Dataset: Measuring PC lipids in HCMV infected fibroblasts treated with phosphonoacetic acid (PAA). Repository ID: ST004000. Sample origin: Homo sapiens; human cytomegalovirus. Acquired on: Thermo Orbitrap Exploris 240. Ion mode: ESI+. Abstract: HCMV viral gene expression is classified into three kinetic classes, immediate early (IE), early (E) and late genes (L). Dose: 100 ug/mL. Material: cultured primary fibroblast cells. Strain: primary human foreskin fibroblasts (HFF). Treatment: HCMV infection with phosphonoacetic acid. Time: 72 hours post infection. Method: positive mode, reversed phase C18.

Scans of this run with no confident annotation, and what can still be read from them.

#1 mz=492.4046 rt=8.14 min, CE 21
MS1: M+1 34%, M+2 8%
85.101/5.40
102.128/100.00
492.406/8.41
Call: Main product ions: 102.128 C6H16N+, 85.101 C6H13+. [M+H]+ of C30H53NO4; best candidate, uncertain: CCCCCCNC(=O)CCC(C)C1CCC2C3C(O)CC4CC(O)CCC4(C)C3CC(O)C12C. Estimated probability 0.51.
Chance of each structure for C30H53NO4 [M+H]+: CCCCCCNC(=O)CCC(C)C1CCC2C3C(O)CC4CC(O)CCC4(C)C3CC(O)C12C: 0.51 | CCCCCCNC(=O)CCC(C)C1CCC2C3C(O)C(O)C4CC(O)CCC4(C)C3CCC12C (in silico): 0.04 | not listed: 0.45

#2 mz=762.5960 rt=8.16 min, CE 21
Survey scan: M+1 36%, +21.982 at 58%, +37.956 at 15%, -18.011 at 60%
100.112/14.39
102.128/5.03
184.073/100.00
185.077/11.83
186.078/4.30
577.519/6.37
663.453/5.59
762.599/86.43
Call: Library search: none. Formula: undetermined.

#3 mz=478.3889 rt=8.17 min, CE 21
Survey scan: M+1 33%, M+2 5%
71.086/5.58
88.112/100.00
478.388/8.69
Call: Peaks explained: 88.112 C5H14N+, 71.086 C5H11+. Tentative composition C29H52NO4+. Estimated probability 0.78.

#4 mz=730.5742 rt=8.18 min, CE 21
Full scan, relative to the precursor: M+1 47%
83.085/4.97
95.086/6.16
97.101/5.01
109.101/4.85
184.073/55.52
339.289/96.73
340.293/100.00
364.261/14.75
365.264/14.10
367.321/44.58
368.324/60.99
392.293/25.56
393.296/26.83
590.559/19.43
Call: Fragments: 367.321 C23H43O3+, 339.289 C21H39O3+, 184.073 C5H15NO4P+. Ion formula C41H81NO7P+; adduct and structure open. Likely class: Glycerophospholipids. Estimated probability 0.99.

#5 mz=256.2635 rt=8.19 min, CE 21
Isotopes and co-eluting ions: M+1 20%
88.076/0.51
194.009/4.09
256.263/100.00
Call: Tentative composition C16H34NO+. A better scan would help confirm this.

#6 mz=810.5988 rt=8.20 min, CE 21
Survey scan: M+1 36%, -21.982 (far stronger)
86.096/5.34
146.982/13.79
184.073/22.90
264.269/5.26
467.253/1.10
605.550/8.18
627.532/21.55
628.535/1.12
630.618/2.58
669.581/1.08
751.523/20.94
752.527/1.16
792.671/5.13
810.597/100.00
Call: Ion formula C44H86NNaO8P+; adduct and structure open. A better scan would help confirm this. Estimated probability 0.92.

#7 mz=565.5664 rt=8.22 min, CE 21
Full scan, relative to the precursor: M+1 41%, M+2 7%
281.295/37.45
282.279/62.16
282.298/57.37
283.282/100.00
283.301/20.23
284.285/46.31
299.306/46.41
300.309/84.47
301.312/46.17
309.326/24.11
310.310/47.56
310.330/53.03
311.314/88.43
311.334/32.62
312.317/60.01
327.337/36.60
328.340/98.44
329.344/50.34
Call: Fragments: 310.310 C20H40NO+, 282.279 C18H36NO+. Ion formula C36H73N2O2+; adduct and structure open. Some main peaks are unassigned, so the spectrum may be mixed.

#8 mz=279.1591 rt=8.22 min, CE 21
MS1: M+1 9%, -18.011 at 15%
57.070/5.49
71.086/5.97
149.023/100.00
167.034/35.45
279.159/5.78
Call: Fragments: 167.034 C8H7O4+, 149.023 C8H5O3+, 71.086 C5H11+, 57.070 C4H9+. [M+H]+ of C16H22O4; best candidate, uncertain: MEHP, CCCCC(CC)COC(=O)c1ccccc1C(=O)O. Likely class: Benzene and substituted derivatives. Estimated probability 0.67.
Chance of each structure for C16H22O4 [M+H]+: MEHP, CCCCC(CC)COC(=O)c1ccccc1C(=O)O: 0.67 | Octyl hydrogen phthalate, CCCCCCCCOC(=O)c1ccccc1C(=O)O: 0.04 | not listed: 0.29

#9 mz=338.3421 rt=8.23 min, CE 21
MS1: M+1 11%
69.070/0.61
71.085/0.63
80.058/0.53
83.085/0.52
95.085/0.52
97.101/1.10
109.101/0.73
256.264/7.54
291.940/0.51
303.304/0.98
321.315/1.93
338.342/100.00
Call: Fragments: 321.315 C22H41O+, 256.264 C16H34NO+, 97.101 C7H13+. C22H44NO+; most likely C22H43NO as [M+H]+. No structure assigned. Estimated probability 0.73.
Chance of each structure for C22H43NO [M+H]+: N-cyclohexylhexadecanamide, CCCCCCCCCCCCCCCC(=O)NC1CCCCC1: 0.11 | not listed: 0.89

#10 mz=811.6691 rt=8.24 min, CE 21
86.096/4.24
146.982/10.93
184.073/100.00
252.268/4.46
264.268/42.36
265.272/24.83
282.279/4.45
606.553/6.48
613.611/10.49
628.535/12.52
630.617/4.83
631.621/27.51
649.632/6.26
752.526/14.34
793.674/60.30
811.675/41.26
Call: A weak lead: SM 42:3;O2, C47H91N2O6P, [M+H]+.

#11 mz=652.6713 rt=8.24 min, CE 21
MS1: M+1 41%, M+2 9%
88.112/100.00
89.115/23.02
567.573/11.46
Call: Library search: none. Candidate ion formulas, none certain: C41H86N3O2+, score 0.14.

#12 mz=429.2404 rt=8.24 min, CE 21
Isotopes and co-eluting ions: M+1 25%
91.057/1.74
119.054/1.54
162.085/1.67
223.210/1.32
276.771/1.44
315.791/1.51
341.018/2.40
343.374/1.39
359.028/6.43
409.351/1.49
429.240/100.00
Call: Reads as siloxane background ion. A better scan would help confirm this. Estimated probability 0.93.

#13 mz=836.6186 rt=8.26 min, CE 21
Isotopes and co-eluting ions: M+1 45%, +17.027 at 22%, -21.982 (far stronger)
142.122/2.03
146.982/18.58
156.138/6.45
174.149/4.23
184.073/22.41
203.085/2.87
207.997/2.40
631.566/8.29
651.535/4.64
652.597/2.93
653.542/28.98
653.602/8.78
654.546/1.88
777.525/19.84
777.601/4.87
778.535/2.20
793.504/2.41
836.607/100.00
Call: Main product ions: 651.535 C43H71O4+, 631.566 C41H75O4+, 203.085 C16H11+, 184.073 C5H15NO4P+, 174.149 C9H20NO2+, 156.138 C9H18NO+. Probably PC 40:5, C48H86NO8P, as [M+H]+. Estimated probability 0.79.

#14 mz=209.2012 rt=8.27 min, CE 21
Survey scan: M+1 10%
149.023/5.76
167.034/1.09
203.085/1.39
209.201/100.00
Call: Tentative composition C13H25N2+. Possibly formed in the source.

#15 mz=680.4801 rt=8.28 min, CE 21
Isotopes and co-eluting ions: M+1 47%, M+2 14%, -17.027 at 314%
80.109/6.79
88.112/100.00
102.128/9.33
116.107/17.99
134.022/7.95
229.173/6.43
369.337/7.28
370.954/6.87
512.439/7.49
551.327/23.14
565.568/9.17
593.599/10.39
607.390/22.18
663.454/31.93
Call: Peaks explained: 663.454 C42H64O4P+, 607.390 C38H56O4P+, 551.327 C34H48O4P+. Tentative composition C42H67NO4P+. Estimated probability 0.57.
